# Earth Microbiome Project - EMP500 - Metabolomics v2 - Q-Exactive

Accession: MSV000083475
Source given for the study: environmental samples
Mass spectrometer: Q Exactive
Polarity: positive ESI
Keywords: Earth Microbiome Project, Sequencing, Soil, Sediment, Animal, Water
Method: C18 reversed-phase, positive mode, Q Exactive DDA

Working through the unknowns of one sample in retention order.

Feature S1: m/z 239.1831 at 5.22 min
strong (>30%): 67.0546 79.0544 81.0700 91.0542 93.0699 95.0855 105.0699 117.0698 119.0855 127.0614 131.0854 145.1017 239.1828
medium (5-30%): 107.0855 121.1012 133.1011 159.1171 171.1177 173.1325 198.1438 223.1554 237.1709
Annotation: Fragments with one fitting formula: 93.0699 C7H9+, 81.0700 C6H9+, 67.0546 C5H7+. No confident formula. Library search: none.

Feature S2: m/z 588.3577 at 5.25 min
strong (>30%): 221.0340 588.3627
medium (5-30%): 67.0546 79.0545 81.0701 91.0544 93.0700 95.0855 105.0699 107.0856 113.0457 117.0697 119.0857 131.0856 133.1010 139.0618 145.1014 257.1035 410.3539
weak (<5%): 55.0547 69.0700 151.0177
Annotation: Fragments with one fitting formula: 93.0700 C7H9+, 91.0544 C7H7+, 81.0701 C6H9+. Formula candidates: C31H50N5O4S+ (100% of fragment height). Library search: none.

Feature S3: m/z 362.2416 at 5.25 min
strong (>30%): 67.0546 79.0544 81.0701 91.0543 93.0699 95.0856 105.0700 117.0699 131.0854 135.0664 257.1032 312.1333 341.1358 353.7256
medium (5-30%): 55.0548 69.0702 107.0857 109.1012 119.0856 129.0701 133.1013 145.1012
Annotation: Fragments with one fitting formula: 91.0543 C7H7+, 79.0544 C6H7+, 67.0546 C5H7+. Possible markers: 91.0543 (benzyl or tropylium). No confident formula. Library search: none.

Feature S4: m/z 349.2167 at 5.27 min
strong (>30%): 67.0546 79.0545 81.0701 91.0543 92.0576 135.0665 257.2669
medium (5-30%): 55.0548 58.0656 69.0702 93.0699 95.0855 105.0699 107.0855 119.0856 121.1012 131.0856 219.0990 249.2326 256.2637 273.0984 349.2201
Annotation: Fragments with one fitting formula: 135.0665 C6H7N4+, 91.0543 C7H7+, 67.0546 C5H7+. Possible markers: 91.0543 (benzyl or tropylium). No confident formula. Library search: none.

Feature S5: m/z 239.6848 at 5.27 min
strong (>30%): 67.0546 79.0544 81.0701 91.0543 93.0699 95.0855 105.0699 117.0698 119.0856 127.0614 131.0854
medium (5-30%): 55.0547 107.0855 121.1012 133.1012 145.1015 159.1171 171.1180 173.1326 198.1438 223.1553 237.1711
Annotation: No confident formula. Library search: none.

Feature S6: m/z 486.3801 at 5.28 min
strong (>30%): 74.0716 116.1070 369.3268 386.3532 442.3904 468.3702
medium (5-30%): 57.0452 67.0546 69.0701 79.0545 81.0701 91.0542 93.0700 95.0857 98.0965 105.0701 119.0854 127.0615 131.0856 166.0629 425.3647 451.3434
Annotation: Neutral losses: H2O to 468.3702, H2O + NH3 to 451.3434, CO2 to 442.3904. Formula candidates: C28H48N5O2+ (93% of fragment height). Top candidate: [M+H]+ of C28H47N5O2. Assuming C28H48N5O2+: peaks explained: 468.3702 C28H46N5O+, 442.3904 C27H48N5+, 386.3532 C25H44N3+, 369.3268 C25H41N2+, 116.1070 C6H14NO+, 98.0965 C6H12N+. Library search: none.

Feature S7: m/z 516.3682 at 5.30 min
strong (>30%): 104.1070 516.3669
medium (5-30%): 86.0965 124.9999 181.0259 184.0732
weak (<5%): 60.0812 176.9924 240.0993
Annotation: Best ion formula, uncertain: C31H50NO5+. Estimated probability 0.61.

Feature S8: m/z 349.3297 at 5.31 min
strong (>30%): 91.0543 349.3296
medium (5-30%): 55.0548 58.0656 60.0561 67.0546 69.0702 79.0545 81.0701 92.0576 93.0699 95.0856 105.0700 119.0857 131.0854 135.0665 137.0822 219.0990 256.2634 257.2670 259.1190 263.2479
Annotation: C23H42NO+; most likely C23H42NO as [M]+. No structure assigned. What was isolated is the M+1 isotope of that ion. Estimated probability 0.79.

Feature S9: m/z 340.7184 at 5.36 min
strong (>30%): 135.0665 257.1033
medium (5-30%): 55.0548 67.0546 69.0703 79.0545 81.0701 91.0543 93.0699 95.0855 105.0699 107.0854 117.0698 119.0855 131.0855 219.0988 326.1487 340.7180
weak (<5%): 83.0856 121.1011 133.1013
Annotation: Fragments with one fitting formula: 135.0665 C6H7N4+, 81.0701 C6H9+, 67.0546 C5H7+. No confident formula. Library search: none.

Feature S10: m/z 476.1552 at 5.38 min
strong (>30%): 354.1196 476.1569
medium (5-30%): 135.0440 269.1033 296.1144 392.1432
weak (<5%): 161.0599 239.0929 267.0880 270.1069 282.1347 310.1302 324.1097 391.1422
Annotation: Tentatively clathridine B, CN1C(=O)NC(=Nc2nc(Cc3ccc4c(c3)OCO4)c(Cc3ccc4c(c3)OCO4)n2C)C1=O (C24H21N5O6, [M+H]+). Likely class: Carboxylic acids and derivatives. Estimated probability 0.54.
Candidates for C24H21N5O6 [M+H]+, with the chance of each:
clathridine B, CN1C(=O)NC(=Nc2nc(Cc3ccc4c(c3)OCO4)c(Cc3ccc4c(c3)OCO4)n2C)C1=O: 54%
CN1C(=O)C(=Nc2nc(Cc3ccc4c(c3)OCO4)c(-c3ccc4c(c3)OCO4)n2C)N(C)C1=O (in silico): 3%
other: 43%

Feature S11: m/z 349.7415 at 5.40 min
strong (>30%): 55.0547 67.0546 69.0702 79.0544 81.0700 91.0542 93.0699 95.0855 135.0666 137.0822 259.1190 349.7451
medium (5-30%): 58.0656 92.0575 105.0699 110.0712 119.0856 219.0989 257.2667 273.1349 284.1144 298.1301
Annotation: Fragments with one fitting formula: 91.0542 C7H7+, 81.0700 C6H9+, 67.0546 C5H7+. Possible markers: 91.0542 (benzyl or tropylium). No confident formula. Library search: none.

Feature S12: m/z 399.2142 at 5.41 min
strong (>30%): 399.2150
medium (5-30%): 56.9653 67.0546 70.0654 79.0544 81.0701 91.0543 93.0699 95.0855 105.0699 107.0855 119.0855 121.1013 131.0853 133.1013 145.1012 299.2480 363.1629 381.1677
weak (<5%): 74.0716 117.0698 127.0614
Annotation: Fragments with one fitting formula: 93.0699 C7H9+, 81.0701 C6H9+, 67.0546 C5H7+. No confident formula. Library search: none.

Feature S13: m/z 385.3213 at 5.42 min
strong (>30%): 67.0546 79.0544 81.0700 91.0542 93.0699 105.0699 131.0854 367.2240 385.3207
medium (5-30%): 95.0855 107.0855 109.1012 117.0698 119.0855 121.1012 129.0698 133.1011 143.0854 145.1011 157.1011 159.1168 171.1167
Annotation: Best ion formula, uncertain: C25H41N2O+. Another ion of the same compound would help confirm this. Estimated probability 0.72.

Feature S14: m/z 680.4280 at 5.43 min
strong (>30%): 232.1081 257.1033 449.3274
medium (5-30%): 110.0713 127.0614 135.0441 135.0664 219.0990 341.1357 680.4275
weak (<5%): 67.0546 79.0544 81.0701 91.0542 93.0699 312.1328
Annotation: Fragments with one fitting formula: 135.0664 C6H7N4+, 110.0713 C5H8N3+. Possible markers: 110.0713 (histidine immonium). No confident formula. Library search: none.

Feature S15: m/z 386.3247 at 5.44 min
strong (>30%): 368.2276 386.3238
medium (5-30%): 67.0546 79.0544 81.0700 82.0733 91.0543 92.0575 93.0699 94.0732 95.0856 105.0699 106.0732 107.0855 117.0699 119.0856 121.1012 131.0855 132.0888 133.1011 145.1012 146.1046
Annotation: Fragments with one fitting formula: 91.0543 C7H7+, 81.0700 C6H9+, 67.0546 C5H7+. Possible markers: 91.0543 (benzyl or tropylium). No confident formula. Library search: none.

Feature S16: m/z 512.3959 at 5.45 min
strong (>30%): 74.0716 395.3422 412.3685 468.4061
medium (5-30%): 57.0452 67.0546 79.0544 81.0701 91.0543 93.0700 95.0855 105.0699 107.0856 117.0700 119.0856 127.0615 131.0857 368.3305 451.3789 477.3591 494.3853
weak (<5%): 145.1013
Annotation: Neutral losses: H2O to 494.3853, CO2 to 468.4061. Fragments with one fitting formula: 93.0700 C7H9+, 79.0544 C6H7+, 74.0716 C2H8N3+. Formula candidates: C30H50N5O2+ (95% of fragment height). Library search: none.

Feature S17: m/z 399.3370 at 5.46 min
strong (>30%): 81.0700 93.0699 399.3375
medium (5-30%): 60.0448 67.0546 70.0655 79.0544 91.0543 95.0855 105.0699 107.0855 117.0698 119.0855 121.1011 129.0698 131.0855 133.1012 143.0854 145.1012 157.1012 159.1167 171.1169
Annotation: Fragments with one fitting formula: 93.0699 C7H9+, 91.0543 C7H7+, 81.0700 C6H9+. Possible markers: 91.0543 (benzyl or tropylium). Formula candidates: C26H43N2O+ (100% of fragment height). Top candidate: [M+H]+ of C26H42N2O. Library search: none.

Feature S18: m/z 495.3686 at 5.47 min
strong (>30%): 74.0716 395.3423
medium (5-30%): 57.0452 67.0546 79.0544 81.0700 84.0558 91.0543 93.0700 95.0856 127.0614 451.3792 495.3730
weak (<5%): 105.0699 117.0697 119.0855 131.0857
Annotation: Neutral losses: CO2 to 451.3792. Best ion formula, uncertain: C29H51O6+. Another ion of the same compound would help confirm this. Some main peaks are unassigned, so the spectrum may be mixed.

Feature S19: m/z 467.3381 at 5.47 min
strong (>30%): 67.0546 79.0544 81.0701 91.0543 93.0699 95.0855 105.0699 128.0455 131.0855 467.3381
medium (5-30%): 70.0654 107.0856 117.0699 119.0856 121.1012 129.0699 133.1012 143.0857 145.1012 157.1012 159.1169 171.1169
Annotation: Formula candidates: C28H43N4O2+ (100% of fragment height). Top candidate: [M+H]+ of C28H42N4O2. Assuming C28H43N4O2+: fragments: 128.0455 C4H6N3O2+, 93.0699 C7H9+, 91.0543 C7H7+, 81.0701 C6H9+. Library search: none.

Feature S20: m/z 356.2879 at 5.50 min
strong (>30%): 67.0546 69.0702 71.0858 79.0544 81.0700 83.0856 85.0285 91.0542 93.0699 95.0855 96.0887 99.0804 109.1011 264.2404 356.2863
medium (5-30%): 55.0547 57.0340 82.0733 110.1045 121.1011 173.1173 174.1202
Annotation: A weak lead: MG 18:2, C21H38O4, [M+H]+. What was isolated is the M+1 isotope of that ion. Estimated probability 0.50.

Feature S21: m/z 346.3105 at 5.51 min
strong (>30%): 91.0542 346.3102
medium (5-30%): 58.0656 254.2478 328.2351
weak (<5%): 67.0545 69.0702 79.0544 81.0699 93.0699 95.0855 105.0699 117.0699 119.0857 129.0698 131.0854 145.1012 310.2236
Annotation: [M]+ of C23H40NO; a weak lead is CC(=O)CCCCCCCCCCCC[N+](C)(C)Cc1ccccc1 or something close to it. Likely class: Benzene and substituted derivatives. Estimated probability 0.58.
Candidates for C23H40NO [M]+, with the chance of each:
CC(=O)CCCCCCCCCCCC[N+](C)(C)Cc1ccccc1: 58%
other: 42%

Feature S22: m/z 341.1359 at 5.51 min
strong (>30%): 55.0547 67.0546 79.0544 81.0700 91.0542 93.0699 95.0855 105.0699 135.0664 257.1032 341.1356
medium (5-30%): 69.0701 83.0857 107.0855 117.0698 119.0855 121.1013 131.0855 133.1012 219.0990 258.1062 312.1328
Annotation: Best ion formula, uncertain: C16H17N6O3+. A better scan would help confirm this. Estimated probability 0.70.
Candidates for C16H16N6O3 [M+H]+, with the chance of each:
clathridimine, CN1C(=N)NC(=Nc2nc(Cc3ccc4c(c3)OCO4)cn2C)C1=O: 16%
Cc1noc(CNc2ncc(Cc3ccc4c(c3)OCO4)c(N)n2)n1 (in silico): 3%
other: 81%
